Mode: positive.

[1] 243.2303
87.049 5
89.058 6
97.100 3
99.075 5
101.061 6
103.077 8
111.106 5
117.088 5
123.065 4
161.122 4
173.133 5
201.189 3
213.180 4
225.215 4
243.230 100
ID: Likely formula C15H30O2 ([M+H]+, ion C15H31O2+). Retention time: 7.3 min.

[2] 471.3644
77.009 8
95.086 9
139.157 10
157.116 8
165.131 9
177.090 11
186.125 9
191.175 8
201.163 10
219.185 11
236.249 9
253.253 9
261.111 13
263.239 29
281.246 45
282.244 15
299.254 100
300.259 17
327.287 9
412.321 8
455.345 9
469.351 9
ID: Best ion formula, uncertain: C27H51O6+. A better scan would help confirm this. Retention time: 7.3 min.

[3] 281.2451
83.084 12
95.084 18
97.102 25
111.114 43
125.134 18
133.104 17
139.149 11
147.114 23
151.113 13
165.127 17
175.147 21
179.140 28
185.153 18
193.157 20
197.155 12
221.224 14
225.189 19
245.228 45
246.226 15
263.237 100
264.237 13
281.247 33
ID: Ion formula C18H33O2+; adduct and structure open. A better scan would help confirm this. Retention time: 7.3 min.
Peak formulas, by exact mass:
97.102 C7H13+
125.134 C9H17+
139.149 C10H19+
151.113 C10H15O+
165.127 C11H17O+
185.153 C11H21O2+
197.155 C12H21O2+
245.228 C18H29+
263.237 C18H31O+
281.247 precursor

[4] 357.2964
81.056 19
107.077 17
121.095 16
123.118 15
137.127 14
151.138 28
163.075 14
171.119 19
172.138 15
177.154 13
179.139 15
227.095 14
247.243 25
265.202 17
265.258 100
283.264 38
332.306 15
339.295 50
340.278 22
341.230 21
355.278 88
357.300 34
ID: Best ion formula, uncertain: C21H41O4+. Much of the strong signal is not assigned to this ion. Retention time: 7.3 min.

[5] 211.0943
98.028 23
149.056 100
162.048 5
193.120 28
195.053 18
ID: Ion formula C11H15O4+; adduct and structure open. A better scan would help confirm this. Much of the strong signal is not assigned to this ion. Retention time: 7.3 min.

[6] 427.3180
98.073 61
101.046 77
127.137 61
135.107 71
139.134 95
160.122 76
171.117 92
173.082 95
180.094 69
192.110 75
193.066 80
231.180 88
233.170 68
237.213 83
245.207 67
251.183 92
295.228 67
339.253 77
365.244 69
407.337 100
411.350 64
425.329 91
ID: Best ion formula, uncertain: C28H43O3+. A better scan would help confirm this. Much of the strong signal is not assigned to this ion. Retention time: 7.4 min.

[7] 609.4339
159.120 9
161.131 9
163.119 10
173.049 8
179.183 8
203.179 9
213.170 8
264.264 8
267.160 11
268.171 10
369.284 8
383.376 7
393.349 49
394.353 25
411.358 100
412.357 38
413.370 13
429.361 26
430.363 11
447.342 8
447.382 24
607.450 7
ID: Best ion formula, uncertain: C35H61O8+. A better scan would help confirm this. Retention time: 7.4 min.
Peak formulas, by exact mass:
161.131 C12H17+
203.179 C15H23+
267.160 C15H23O4+
411.358 C29H47O+
429.361 C25H49O5+
447.382 C29H51O3+

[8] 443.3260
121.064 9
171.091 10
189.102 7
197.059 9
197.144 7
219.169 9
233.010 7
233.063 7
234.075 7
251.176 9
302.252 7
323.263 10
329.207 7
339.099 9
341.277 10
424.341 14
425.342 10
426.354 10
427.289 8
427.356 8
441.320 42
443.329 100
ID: No formula scored well. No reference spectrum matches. Retention time: 7.4 min.

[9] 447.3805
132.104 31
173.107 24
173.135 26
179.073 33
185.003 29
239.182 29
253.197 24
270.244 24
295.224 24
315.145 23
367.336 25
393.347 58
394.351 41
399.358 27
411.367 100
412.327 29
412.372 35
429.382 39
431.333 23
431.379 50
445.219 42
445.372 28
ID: Best ion formula, uncertain: C29H51O3+. A better scan would help confirm this. Much of the strong signal is not assigned to this ion. Retention time: 7.5 min.

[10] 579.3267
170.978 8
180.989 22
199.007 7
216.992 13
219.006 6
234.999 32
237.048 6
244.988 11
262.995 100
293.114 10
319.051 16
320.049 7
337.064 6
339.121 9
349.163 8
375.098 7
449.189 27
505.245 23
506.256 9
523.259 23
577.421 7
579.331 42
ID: Likely formula C28H51O10P ([M+H]+, ion C28H52O10P+). A better scan would help confirm this. Retention time: 7.5 min.
Peak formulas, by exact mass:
180.989 C4H6O6P+
234.999 C7H8O7P+
339.121 C13H24O8P+
349.163 C12H30O9P+
579.331 precursor
Possible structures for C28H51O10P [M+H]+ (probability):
0.13 CCCCOC(=O)CC(C(=O)OCCCC)P(=O)(OCCCC)C(CC(=O)OCCCC)C(=O)OCCCC (in silico)
0.87 not listed

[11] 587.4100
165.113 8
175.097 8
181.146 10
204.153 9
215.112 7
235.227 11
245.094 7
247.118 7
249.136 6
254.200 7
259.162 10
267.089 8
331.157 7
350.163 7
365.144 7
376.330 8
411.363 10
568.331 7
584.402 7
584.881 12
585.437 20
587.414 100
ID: Best ion formula, uncertain: C30H60NaO9+. Another ion of the same compound would help confirm this. Retention time: 7.6 min.

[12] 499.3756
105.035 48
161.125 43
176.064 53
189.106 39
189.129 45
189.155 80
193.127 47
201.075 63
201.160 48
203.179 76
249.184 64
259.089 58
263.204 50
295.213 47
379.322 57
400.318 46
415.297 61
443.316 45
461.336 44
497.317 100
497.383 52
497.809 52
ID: Best ion formula, uncertain: C32H51O4+. A better scan would help confirm this. Much of the strong signal is not assigned to this ion. Retention time: 7.6 min.

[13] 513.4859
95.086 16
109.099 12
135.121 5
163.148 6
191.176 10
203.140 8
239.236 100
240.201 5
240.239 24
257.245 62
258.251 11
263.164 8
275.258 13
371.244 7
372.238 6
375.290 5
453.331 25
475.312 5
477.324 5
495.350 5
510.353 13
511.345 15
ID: Ion formula C32H65O4+; adduct and structure open. A better scan would help confirm this. Retention time: 7.6 min.
Peak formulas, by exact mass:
95.086 C7H11+
163.148 C12H19+
239.236 C16H31O+
257.245 C16H33O2+
275.258 C16H35O3+

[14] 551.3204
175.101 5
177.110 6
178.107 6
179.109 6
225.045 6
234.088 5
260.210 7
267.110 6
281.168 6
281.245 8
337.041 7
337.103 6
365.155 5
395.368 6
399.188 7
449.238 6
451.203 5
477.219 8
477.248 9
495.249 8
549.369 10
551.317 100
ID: Best ion formula, uncertain: C28H48NaO9+. Another ion of the same compound would help confirm this. Retention time: 7.6 min.

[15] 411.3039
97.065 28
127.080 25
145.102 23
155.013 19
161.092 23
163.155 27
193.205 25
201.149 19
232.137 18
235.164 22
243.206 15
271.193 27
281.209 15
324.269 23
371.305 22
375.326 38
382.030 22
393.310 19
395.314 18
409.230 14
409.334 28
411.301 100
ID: Losses from the precursor: HCl to 375.326. Fragments with one fitting formula: 163.155 C6H19N4O+. No formula scored well. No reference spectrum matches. Retention time: 7.7 min.

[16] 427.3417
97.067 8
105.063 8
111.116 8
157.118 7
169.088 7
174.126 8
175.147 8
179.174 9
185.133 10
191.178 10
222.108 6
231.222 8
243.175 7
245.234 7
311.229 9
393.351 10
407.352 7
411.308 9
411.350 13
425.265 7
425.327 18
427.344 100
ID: Fragments with one fitting formula: 111.116 C8H15+. No formula scored well. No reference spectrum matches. Retention time: 7.7 min.

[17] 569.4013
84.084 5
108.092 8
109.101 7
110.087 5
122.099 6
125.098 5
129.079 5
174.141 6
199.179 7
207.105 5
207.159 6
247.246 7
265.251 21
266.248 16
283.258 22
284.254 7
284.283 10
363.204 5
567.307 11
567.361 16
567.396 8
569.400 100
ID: Ion formula C30H58NaO8+; adduct and structure open. Another ion of the same compound would help confirm this. Retention time: 7.7 min.

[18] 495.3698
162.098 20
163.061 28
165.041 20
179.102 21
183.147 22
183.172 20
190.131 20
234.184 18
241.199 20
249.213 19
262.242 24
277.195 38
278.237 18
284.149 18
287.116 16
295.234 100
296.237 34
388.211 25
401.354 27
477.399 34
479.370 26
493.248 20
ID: Best ion formula, uncertain: C27H52NaO6+. Another ion of the same compound would help confirm this. Much of the strong signal is not assigned to this ion. Retention time: 7.9 min.

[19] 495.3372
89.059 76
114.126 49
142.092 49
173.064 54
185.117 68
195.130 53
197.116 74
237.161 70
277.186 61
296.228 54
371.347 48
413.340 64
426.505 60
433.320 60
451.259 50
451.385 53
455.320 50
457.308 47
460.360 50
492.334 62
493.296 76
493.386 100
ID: Fragments with one fitting formula: 114.126 C7H16N+, 89.059 C4H9O2+. Often a marker: 89.059 (polyethylene glycol unit); isomers are possible. No formula scored well. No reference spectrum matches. Retention time: 7.9 min.

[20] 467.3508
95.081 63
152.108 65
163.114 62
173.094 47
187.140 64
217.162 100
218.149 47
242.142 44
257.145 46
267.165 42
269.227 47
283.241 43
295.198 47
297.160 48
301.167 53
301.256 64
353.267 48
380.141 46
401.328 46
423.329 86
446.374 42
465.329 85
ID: Ion formula C31H47O3+; adduct and structure open. Possibly formed in the source. Much of the strong signal is not assigned to this ion. Retention time: 7.9 min.

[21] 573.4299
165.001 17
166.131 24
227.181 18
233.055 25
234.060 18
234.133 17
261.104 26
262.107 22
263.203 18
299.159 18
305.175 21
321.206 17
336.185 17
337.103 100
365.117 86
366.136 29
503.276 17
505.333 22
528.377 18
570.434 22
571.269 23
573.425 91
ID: Losses from the precursor: C2H7N to 528.377. No formula scored well. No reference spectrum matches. Retention time: 7.9 min.

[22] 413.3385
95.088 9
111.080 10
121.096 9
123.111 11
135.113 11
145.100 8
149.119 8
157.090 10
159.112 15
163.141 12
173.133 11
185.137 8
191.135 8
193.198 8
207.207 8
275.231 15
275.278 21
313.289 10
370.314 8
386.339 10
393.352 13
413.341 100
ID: Best ion formula, uncertain: C28H45O2+. Retention time: 8.0 min.

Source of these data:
Source: Homo sapiens
Instrument: maXis
Treatment: decomposition of donor body outdoors
Clinical group: deceased
Extract: 80% methanol
Material: skin swab
Method: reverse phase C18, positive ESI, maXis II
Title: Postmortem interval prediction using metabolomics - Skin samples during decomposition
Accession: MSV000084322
